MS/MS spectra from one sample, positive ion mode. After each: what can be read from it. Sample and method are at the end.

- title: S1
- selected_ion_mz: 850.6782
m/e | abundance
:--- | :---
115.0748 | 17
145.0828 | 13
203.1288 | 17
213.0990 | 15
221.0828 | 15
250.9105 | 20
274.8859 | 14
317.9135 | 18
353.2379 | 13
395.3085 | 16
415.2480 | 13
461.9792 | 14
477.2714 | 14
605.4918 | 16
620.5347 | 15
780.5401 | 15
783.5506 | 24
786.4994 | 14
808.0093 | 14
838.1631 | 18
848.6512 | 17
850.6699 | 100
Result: Composition C48H93NNaO9+; not identified further. Another ion of the same compound would help confirm this. RT = 12.3 min

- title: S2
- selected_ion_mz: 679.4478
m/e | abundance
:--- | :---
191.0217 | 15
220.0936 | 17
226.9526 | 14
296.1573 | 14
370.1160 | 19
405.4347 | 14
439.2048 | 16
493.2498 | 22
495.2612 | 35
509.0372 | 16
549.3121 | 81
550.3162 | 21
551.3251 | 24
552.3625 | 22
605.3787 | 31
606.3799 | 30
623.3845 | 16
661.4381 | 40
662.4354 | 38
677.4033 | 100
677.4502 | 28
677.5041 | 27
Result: Neutral losses: H2O to 661.4381, C4H8 to 623.3845. No confident formula. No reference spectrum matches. RT = 10.9 min

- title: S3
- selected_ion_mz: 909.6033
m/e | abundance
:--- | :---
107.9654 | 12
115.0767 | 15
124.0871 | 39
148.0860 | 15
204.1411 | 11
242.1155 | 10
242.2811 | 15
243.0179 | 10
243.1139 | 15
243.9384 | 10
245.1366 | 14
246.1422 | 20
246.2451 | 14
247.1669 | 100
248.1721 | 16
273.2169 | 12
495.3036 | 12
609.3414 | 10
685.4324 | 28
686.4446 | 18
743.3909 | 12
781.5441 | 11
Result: Fragments with one fitting formula: 115.0767 C6H11O2+. No confident formula. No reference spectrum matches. RT = 13.0 min

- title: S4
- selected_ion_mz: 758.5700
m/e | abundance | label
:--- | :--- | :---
86.0986 | 7 | 
104.1090 | 11 | 
146.9814 | 10 | 
149.1328 | 8 | C11H17+
184.0150 | 8 | C7H7NO3P+
184.0735 | 100 | C5H15NO4P+
185.0751 | 15 | 
201.1277 | 7 | C14H17O+
231.0825 | 8 | 
248.1139 | 8 | 
277.2103 | 8 | 
375.1345 | 9 | 
389.8722 | 8 | 
414.8460 | 8 | 
421.8963 | 8 | 
457.1329 | 7 | 
475.3006 | 8 | 
481.0079 | 8 | 
661.6032 | 8 | 
684.6317 | 7 | 
705.3149 | 8 | 
756.5653 | 8 | 
Result: Probably PC 34:2, C42H80NO8P, as [M+H]+. RT = 8.0 min

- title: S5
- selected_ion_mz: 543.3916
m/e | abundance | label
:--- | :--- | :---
94.9531 | 7 | 
99.0466 | 9 | 
105.0339 | 7 | C7H5O+
110.9517 | 10 | 
120.9630 | 9 | 
131.0059 | 8 | 
187.9294 | 7 | 
217.1071 | 7 | 
270.1871 | 30 | C18H24NO+
271.1809 | 15 | C17H23N2O+
272.2019 | 100 | C18H26NO+
273.2060 | 30 | 
274.2044 | 18 | 
274.2757 | 14 | C16H36NO2+
275.0697 | 8 | 
317.0802 | 8 | 
324.1418 | 8 | 
332.9658 | 8 | 
359.1721 | 8 | 
416.9093 | 8 | 
431.2485 | 8 | 
437.2051 | 7 | 
Result: Tentative composition C36H51N2O2+. A better scan would help confirm this. RT = 6.2 min

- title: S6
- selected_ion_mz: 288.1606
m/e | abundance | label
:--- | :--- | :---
99.0447 | 12 | C5H7O2+
132.0776 | 12 | 
153.0644 | 11 | 
154.0670 | 13 | 
158.0576 | 11 | 
158.9160 | 14 | 
159.0669 | 73 | 
172.0744 | 85 | C11H10NO+
173.0817 | 18 | 
174.0814 | 12 | 
183.0665 | 12 | 
184.0746 | 11 | C12H10NO+
185.0954 | 11 | C13H13O+
186.0875 | 11 | 
199.1001 | 16 | 
200.0691 | 100 | C12H10NO2+ (C5H12O lost)
201.0775 | 33 | 
207.0598 | 17 | 
214.1213 | 11 | C14H16NO+ (C3H6O2 lost)
225.0041 | 13 | 
269.1840 | 12 | 
270.1868 | 25 | 
Result: C17H22NO3+; most likely C17H21NO3 as [M+H]+. No structure assigned. RT = 4.8 min

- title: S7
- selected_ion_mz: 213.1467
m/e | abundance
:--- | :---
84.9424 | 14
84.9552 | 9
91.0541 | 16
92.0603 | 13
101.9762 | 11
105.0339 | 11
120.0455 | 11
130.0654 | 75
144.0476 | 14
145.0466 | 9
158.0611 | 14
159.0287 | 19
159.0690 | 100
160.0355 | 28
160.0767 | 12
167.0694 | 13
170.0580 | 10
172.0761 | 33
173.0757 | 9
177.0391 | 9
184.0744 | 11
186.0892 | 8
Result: No confident formula. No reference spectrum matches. RT = 4.6 min

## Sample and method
Organism listed for the study: Homo sapiens
Acquired on: maXis
Preparation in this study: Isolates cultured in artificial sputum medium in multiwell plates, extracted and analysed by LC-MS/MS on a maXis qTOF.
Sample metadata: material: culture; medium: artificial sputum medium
Project: CF Strains ASM Media
Repository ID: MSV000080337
